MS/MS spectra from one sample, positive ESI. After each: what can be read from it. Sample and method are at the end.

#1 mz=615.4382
133.1018 77 C10H13+
145.1018 100 C11H13+
147.1175 61 C11H15+
157.1009 62 C12H13+
159.1162 53 C12H15+
173.1325 51 C13H17+
193.1218 100 C12H17O2+
221.1519 87
283.1514 52
519.4031 66
Result: Ion formula probably C41H59O4+. Likely class: Prenol lipids. tR 450 s.

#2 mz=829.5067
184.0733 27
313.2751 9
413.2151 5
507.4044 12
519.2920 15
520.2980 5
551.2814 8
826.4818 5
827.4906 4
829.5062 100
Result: Unknown. tR 451 s.

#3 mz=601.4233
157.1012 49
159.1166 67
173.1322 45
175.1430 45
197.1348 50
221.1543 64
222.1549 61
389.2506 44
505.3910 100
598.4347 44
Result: Ion formula probably C40H57O4+. tR 459 s.

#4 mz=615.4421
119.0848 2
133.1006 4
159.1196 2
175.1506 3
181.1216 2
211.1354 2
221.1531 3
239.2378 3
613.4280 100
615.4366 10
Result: Ion formula probably C41H59O4+. A better scan would help confirm this. tR 466 s.

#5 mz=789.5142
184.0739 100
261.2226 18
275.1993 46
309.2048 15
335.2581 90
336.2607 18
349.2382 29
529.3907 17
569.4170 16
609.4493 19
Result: Unassigned. tR 470 s.

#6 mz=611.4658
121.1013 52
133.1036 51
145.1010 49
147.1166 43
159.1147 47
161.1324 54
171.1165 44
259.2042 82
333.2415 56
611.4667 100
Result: Ion formula C39H63O5+; adduct and structure open. tR 470 s.

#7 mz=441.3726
95.0861 77 C7H11+
109.1010 57 C8H13+
121.1003 62
135.1180 78 C10H15+
147.1172 53 C11H15+
149.1335 92 C11H17+
163.1484 55 C12H19+
191.1786 100
205.1946 99 C15H25+
217.1587 47 C15H21O+
Result: Ion formula C30H49O2+; adduct and structure open. tR 476 s.

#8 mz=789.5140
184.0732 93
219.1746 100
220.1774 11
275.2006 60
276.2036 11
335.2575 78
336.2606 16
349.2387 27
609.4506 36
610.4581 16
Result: Mass differences fit C6H12O6 to 609.4506. tR 477 s.

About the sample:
Sample origin: Acer (maple)
MS platform: maXis
Extract: dichloromethane-methanol (2:1)
Material: maple leaves
Method: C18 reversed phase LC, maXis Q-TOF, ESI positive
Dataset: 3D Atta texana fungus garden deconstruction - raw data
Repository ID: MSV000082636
